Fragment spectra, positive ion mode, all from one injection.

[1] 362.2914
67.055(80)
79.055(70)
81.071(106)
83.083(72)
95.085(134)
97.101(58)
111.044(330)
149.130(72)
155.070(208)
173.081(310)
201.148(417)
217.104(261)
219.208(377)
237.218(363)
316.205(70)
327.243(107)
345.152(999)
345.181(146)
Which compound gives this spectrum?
By mass alone: 97.101 C7H13+, 79.055 C6H7+, 67.055 C5H7+. No formula scored well. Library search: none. Retention time: 492 s.

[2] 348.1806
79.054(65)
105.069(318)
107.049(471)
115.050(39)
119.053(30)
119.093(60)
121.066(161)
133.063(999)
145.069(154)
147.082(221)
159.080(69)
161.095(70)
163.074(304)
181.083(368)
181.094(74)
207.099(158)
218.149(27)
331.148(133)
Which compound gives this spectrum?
Ion C19H26NO5+, likely [M+NH4]+ of C19H22O5; structure open. Retention time: 493 s.

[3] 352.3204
57.072(166)
67.055(337) C5H7+
69.071(90)
79.055(109) C6H7+
81.071(538) C6H9+
83.086(89) C6H11+
93.071(89) C7H9+
95.086(527) C7H11+
97.101(80) C7H13+
107.086(71) C8H11+
109.101(410) C8H13+
121.101(81) C9H13+
123.117(238) C9H15+
127.112(118) C8H15O+
135.117(98) C10H15+
317.285(181) C22H37O+ (H2O + NH3 lost)
335.295(999) C22H39O2+ (NH3 lost)
352.323(310) C22H42NO2+ precursor
What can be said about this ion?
A weak lead: FA 22:3, C22H38O2, [M+NH4]+. (p = 0.50). Retention time: 490 s.

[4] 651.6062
83.087(50)
97.103(61)
109.101(49) C8H13+
111.115(51)
147.116(49) C11H15+
167.141(57)
184.168(150) C11H22NO+
200.162(116)
273.260(150) C20H33+
291.269(421) C20H35O+
308.294(999) C20H38NO+
309.273(190)
321.247(41)
326.306(909) C20H40NO2+
341.266(53) C20H37O4+
374.304(153)
398.221(40)
633.462(50)
What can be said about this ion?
Ion formula probably C40H79N2O4+. (p = 0.84). Retention time: 489 s.

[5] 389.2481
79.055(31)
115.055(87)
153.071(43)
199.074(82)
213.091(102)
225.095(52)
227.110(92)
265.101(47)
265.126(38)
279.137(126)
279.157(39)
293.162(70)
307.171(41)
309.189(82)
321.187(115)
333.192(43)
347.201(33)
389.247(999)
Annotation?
Ion formula probably C27H33O2+. Retention time: 492 s.

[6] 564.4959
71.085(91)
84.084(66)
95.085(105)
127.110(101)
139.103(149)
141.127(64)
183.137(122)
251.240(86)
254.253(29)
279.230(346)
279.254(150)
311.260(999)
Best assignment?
By mass alone: 95.085 C7H11+, 71.085 C5H11+. No formula scored well. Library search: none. Retention time: 490 s.

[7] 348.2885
57.035(11)
91.055(64) C7H7+
93.070(27) C7H9+
105.069(59) C8H9+
107.050(129) C7H7O+
121.064(77) C8H9O+
131.055(27)
133.064(173)
145.062(17)
159.078(23)
163.073(109) C8H12NaO2+
181.085(47)
207.095(13)
348.288(999) C20H39NNaO2+ precursor
What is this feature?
The ion is C20H39NNaO2+. Another ion of the same compound would help confirm this. (p = 0.97). Retention time: 487 s.

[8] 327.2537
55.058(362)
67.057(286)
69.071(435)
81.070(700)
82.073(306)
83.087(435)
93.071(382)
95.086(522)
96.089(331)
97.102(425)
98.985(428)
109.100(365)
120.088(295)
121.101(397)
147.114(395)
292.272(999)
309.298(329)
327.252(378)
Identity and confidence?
The ion is C19H35O4+. Some main peaks are unassigned, so the spectrum may be mixed. Retention time: 491 s.

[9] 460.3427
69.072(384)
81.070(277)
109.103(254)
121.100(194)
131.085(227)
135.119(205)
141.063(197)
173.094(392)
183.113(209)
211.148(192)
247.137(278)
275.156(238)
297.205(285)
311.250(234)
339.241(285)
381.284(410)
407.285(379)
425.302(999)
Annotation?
Ion formula probably C28H46NO4+. Retention time: 493 s.

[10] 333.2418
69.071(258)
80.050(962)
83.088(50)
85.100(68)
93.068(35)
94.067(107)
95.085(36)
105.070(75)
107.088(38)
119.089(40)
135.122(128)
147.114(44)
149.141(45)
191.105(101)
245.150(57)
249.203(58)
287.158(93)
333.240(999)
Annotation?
Ion formula probably C19H34NaO3+. Another ion of the same compound would help confirm this. Retention time: 493 s.

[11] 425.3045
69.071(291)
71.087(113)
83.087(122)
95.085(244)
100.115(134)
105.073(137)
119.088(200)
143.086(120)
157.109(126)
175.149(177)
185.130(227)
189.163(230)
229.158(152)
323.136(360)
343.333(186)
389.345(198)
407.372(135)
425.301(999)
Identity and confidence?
By mass alone: 143.086 C11H11+, 83.087 C6H11+, 69.071 C5H9+. No formula scored well. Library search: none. Retention time: 492 s.

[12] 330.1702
77.038(135) C6H5+
91.057(164)
103.055(85) C8H7+
105.070(999) C8H9+
107.049(559) C7H7O+
115.053(166) C9H7+
121.064(300) C8H9O+
131.049(115) C9H7O+
133.064(832) C9H9O+
143.087(157) C11H11+
145.062(215)
149.056(109)
159.077(143)
163.075(439) C10H11O2+
171.078(164)
177.087(127)
189.086(188)
207.104(120) C15H13N+•
What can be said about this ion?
Tentatively c1cc(OCC2CO2)ccc1Cc1ccc(OCC2CO2)cc1 or a related isomer (C19H20O4, [M+NH4]+). Class: Benzene and substituted derivatives. (p = 0.56). Retention time: 491 s.
Structure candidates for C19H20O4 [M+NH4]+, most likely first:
c1cc(OCC2CO2)ccc1Cc1ccc(OCC2CO2)cc1: 0.30
c1ccc(OCC2CO2)c(Cc2ccccc2OCC2CO2)c1: 0.12
c1ccc(OCC2CO2)c(Cc2ccc(OCC3CO3)cc2)c1: 0.07
other: 0.51

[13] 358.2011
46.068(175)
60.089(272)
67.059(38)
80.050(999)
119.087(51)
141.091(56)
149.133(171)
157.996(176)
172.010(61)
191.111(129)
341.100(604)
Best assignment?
Ion formula probably C21H28NO4+. Retention time: 492 s.

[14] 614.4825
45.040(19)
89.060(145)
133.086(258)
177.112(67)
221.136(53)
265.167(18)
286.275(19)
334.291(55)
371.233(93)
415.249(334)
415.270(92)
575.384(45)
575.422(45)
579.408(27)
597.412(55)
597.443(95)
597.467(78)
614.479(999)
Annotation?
Ion C31H68NO10+, likely [M+NH4]+ of C31H64O10; structure open. Retention time: 491 s.

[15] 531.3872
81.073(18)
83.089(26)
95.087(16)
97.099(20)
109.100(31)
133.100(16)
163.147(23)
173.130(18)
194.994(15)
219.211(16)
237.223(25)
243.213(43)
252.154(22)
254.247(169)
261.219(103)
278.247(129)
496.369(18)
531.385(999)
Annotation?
The ion is C27H56NaO8+. Another ion of the same compound would help confirm this. Retention time: 492 s.

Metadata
Source given for the study: unidentified soil organisms
Acquired on: TripleTOF 5600
Sample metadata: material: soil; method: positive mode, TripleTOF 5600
Title: Nitrogen deposition soil samples
Keywords: untargeted soil metabolomics
